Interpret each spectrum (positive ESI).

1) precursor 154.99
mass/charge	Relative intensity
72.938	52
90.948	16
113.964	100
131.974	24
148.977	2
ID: Likely inorganic or metal-containing ion. (p = 0.80). Observed at 298 s.

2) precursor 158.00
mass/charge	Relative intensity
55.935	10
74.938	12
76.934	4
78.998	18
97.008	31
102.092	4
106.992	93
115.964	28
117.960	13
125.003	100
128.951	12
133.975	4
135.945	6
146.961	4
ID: Likely inorganic or metal-containing ion. This scan alone may not settle the call. (p = 0.78). Observed at 298 s.

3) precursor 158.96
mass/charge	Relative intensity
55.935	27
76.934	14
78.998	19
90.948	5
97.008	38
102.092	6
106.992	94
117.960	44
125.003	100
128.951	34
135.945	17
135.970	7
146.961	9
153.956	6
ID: Likely calcium adduct ion: CaC4H2NO2Na+. (p = 0.69). Observed at 299 s.

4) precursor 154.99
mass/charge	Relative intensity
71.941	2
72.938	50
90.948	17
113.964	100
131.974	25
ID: Likely inorganic or metal-containing ion. (p = 0.80). Observed at 301 s.

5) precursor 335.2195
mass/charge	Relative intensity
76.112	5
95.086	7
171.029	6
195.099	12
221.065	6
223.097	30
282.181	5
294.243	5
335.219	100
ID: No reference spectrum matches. Formula: undetermined. By mass alone: 95.086 C7H11+. Observed at 302 s.

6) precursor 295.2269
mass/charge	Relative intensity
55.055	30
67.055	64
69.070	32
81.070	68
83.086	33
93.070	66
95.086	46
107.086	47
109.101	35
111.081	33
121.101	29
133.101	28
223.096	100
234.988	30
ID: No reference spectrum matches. Formula: undetermined. By mass alone: 133.101 C10H13+, 121.101 C9H13+, 111.081 C7H11O+, 109.101 C8H13+, 107.086 C8H11+, 95.086 C7H11+, 93.070 C7H9+, 83.086 C6H11+, 81.070 C6H9+, 69.070 C5H9+, 67.055 C5H7+, 55.055 C4H7+. Observed at 303 s.

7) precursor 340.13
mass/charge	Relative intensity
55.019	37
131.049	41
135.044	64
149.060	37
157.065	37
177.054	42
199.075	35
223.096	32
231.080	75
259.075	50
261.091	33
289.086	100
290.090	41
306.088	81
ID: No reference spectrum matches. Formula: undetermined. By mass alone: 55.019 C3H3O+. Observed at 304 s.

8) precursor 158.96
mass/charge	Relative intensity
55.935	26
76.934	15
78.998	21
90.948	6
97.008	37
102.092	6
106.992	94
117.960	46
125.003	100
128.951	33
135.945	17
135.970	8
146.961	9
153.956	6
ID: Likely calcium adduct ion: CaC4H2NO2Na+. (p = 0.69). Observed at 304 s.

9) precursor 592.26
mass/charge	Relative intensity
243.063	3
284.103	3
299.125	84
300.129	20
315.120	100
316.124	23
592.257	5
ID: Likely formula C32H40O9 ([M+Na]+, ion C32H40NaO9+). What was isolated is the M+1 isotope of that ion. (p = 0.90). Observed at 304 s.

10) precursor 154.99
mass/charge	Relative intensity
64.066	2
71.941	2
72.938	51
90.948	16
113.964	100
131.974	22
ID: Likely inorganic or metal-containing ion. (p = 0.80). Observed at 305 s.

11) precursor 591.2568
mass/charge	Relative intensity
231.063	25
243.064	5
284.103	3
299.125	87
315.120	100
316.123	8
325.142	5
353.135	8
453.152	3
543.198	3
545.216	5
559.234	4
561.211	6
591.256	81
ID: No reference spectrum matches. Formula: undetermined. Observed at 307 s.

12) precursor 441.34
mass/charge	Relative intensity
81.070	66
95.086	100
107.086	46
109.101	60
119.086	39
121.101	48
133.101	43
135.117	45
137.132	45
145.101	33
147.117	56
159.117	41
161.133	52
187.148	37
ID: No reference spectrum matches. Formula: undetermined. By mass alone: 161.133 C12H17+, 159.117 C12H15+, 147.117 C11H15+, 145.101 C11H13+, 137.132 C10H17+, 135.117 C10H15+, 133.101 C10H13+, 121.101 C9H13+, 119.086 C9H11+, 109.101 C8H13+, 107.086 C8H11+, 95.086 C7H11+, 81.070 C6H9+. Observed at 307 s.

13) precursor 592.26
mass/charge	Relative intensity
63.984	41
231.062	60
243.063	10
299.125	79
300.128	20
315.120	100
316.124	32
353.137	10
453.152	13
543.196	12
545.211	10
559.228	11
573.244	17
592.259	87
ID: Likely formula C32H40O9 ([M+Na]+, ion C32H40NaO9+). What was isolated is the M+1 isotope of that ion. (p = 0.90). Observed at 307 s.

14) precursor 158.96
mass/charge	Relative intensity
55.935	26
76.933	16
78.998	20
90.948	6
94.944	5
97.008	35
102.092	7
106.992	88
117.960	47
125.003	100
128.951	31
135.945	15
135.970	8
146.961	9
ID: Likely calcium adduct ion: CaC4H2NO2Na+. (p = 0.69). Observed at 309 s.

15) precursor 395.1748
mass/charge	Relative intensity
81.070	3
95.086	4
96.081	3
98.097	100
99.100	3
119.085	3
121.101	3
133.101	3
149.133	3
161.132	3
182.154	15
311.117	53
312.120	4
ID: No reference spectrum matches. Formula: undetermined. By mass alone: 98.097 C6H12N+. Observed at 309 s.

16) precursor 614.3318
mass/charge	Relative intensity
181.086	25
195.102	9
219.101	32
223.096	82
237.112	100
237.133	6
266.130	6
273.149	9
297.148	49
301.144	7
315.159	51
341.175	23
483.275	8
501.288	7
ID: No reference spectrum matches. Formula: undetermined. Observed at 309 s.

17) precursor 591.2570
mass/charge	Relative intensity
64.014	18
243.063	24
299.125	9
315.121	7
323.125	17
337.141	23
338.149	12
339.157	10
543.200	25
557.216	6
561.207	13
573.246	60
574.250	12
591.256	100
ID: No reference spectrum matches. Formula: undetermined. Observed at 310 s.

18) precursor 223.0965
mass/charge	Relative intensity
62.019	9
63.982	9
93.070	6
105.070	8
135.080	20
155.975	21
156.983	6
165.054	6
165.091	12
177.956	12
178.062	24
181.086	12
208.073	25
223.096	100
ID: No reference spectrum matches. Formula: undetermined. By mass alone: 135.080 C9H11O+, 105.070 C8H9+, 93.070 C7H9+. Observed at 311 s.

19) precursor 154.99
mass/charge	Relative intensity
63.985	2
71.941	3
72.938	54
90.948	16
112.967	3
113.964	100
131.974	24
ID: Likely inorganic or metal-containing ion. (p = 0.80). Observed at 311 s.

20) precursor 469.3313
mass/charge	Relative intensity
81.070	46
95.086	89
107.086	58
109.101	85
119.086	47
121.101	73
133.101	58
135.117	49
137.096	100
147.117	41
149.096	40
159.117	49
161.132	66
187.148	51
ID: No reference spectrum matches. Formula: undetermined. By mass alone: 161.132 C12H17+, 159.117 C12H15+, 147.117 C11H15+, 137.096 C9H13O+, 135.117 C10H15+, 133.101 C10H13+, 121.101 C9H13+, 119.086 C9H11+, 109.101 C8H13+, 107.086 C8H11+, 95.086 C7H11+, 81.070 C6H9+. Observed at 312 s.

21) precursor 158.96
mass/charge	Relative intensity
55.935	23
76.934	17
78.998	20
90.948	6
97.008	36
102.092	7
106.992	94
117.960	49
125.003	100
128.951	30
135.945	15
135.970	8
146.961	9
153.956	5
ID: Likely calcium adduct ion: CaC4H2NO2Na+. (p = 0.69). Observed at 313 s.

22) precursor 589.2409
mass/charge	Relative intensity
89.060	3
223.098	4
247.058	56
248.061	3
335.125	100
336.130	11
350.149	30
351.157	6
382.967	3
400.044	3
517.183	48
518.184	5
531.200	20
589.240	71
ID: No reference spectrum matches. Formula: undetermined. Observed at 313 s.

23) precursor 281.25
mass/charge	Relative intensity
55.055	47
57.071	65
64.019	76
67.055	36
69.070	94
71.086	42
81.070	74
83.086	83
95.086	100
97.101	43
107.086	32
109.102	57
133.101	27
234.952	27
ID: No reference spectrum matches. Formula: undetermined. By mass alone: 95.086 C7H11+, 83.086 C6H11+, 81.070 C6H9+, 71.086 C5H11+, 69.070 C5H9+, 67.055 C5H7+, 57.071 C4H9+, 55.055 C4H7+. Observed at 313 s.

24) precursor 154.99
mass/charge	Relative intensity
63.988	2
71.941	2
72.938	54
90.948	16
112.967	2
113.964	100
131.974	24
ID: Likely inorganic or metal-containing ion. (p = 0.80). Observed at 315 s.

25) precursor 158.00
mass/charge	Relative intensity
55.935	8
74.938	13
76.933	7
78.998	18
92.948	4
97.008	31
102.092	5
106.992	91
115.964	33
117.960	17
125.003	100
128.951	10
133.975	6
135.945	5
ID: Likely inorganic or metal-containing ion. This scan alone may not settle the call. (p = 0.78). Observed at 315 s.

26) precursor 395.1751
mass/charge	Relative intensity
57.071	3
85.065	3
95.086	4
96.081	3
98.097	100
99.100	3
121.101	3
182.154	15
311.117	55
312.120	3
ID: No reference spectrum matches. Formula: undetermined. By mass alone: 98.097 C6H12N+. Observed at 316 s.

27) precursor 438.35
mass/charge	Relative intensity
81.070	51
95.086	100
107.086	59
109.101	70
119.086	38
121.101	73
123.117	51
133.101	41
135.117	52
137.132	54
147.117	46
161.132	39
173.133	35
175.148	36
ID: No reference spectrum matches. Formula: undetermined. By mass alone: 173.133 C13H17+, 161.132 C12H17+, 147.117 C11H15+, 137.132 C10H17+, 135.117 C10H15+, 133.101 C10H13+, 123.117 C9H15+, 121.101 C9H13+, 119.086 C9H11+, 109.101 C8H13+, 107.086 C8H11+, 95.086 C7H11+, 81.070 C6H9+. Observed at 316 s.

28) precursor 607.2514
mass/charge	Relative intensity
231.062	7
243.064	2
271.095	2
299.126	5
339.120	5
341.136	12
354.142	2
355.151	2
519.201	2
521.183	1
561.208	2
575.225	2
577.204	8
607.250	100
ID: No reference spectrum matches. Formula: undetermined. Observed at 317 s.

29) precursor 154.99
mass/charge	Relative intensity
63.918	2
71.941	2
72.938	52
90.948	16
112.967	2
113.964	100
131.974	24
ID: Likely inorganic or metal-containing ion. (p = 0.80). Observed at 318 s.

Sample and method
Sample origin: Euphorbiaceae
Acquired on: Q-Exactive Plus
Preparation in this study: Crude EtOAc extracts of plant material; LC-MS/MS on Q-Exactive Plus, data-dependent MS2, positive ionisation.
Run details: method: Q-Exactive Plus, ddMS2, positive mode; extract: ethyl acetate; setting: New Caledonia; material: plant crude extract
Study: New Caledonian Euphorbiaceae part2
